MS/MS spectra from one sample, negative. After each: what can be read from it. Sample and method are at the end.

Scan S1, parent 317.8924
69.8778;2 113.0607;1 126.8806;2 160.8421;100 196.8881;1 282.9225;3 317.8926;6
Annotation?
Reads as inorganic or metal-containing ion. Estimated probability 0.65.

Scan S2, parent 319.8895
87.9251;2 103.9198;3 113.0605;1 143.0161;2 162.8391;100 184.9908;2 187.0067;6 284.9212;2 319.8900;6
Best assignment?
Reads as inorganic or metal-containing ion. Estimated probability 0.65.

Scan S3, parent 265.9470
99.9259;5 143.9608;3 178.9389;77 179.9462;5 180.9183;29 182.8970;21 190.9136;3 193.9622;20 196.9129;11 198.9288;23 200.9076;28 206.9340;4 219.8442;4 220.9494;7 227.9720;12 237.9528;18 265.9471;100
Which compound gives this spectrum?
Reads as inorganic or metal-containing ion. Estimated probability 0.65.

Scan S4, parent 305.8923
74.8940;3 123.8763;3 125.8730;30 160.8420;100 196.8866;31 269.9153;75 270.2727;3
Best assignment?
Reads as inorganic or metal-containing ion. Estimated probability 0.65.

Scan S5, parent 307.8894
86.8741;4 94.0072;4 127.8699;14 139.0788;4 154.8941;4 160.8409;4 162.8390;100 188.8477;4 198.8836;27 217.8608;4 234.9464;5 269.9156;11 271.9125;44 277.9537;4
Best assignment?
Reads as inorganic or metal-containing ion. Estimated probability 0.65.

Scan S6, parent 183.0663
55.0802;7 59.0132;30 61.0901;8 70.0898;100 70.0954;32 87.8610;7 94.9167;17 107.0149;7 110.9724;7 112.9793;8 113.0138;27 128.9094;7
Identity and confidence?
Tentative composition C9H11O4-. Much of the strong signal is not assigned to this ion.

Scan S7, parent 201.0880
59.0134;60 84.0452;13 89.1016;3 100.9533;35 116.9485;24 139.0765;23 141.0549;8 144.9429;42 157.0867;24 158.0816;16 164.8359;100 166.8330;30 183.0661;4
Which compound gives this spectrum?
Precursor loses HNCO to 158.0816. No confident formula. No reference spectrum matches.

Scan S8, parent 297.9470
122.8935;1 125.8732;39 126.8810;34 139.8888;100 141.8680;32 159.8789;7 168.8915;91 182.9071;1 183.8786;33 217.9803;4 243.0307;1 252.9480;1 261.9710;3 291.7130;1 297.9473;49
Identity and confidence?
Reads as inorganic or metal-containing ion. Estimated probability 0.65.

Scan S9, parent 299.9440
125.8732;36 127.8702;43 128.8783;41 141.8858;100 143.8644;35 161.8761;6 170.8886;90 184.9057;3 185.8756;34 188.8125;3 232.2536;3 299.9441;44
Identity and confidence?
Reads as inorganic or metal-containing ion. Estimated probability 0.65.

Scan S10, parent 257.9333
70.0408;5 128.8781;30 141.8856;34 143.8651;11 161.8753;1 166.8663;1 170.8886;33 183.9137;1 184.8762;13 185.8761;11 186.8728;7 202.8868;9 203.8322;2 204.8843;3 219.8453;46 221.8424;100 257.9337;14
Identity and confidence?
Reads as inorganic or metal-containing ion. Estimated probability 0.65.

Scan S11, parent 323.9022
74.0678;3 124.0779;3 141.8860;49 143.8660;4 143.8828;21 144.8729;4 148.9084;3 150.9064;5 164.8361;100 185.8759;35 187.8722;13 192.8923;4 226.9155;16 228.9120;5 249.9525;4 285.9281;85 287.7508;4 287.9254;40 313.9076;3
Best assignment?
Reads as inorganic or metal-containing ion. Estimated probability 0.65.

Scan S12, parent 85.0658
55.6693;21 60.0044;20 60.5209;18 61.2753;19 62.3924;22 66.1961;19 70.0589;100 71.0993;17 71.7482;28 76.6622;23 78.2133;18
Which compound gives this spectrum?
Tentative composition C5H9O-. Much of the strong signal is not assigned to this ion.

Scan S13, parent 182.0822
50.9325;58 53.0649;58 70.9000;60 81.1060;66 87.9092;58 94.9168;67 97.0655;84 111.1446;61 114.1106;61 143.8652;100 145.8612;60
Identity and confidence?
C9H12NO3-; most likely C9H13NO3 as [M-H]-. No structure assigned. Much of the strong signal is not assigned to this ion.

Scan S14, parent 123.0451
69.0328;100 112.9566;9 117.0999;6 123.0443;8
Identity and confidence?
C7H7O2-; most likely C7H8O2 as [M-H]-. No structure assigned. Much of the strong signal is not assigned to this ion.

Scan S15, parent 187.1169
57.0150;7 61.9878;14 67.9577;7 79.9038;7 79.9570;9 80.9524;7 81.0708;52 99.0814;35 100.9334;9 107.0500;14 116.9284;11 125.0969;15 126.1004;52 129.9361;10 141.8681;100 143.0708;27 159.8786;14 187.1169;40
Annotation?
No confident formula. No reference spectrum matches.

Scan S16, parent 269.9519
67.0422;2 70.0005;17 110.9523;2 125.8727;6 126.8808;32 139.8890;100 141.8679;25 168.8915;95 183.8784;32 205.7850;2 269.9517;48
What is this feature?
Reads as inorganic or metal-containing ion. Estimated probability 0.65.

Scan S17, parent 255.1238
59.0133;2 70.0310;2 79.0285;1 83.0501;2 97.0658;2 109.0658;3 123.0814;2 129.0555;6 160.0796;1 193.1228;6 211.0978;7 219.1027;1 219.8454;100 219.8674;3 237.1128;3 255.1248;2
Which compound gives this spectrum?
Tentative composition C13H19O5-. Much of the strong signal is not assigned to this ion.

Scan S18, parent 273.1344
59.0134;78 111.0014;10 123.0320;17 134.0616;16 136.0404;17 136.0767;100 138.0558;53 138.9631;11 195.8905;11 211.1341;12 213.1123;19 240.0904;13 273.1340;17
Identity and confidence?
Tentative composition C13H21O6-. Much of the strong signal is not assigned to this ion.

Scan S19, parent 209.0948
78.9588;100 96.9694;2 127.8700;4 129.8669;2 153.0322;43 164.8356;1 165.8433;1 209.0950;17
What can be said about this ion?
Tentatively Di-n-butyl phosphate, CCCCOP(=O)(O)OCCCC or a related isomer (C8H19O4P, [M-H]-). Estimated probability 0.50.
Chance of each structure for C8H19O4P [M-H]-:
Di-n-butyl phosphate, CCCCOP(=O)(O)OCCCC 0.34
ditert-butyl hydrogen phosphate, CC(C)(C)OP(=O)(O)OC(C)(C)C 0.10
bis(2-methylpropyl) hydrogen phosphate, CC(C)COP(=O)(O)OCC(C)C 0.04
not listed 0.52
Peak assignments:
78.9588 O3P-
153.0322 C4H10O4P- loss of C4H8
209.0950 precursor
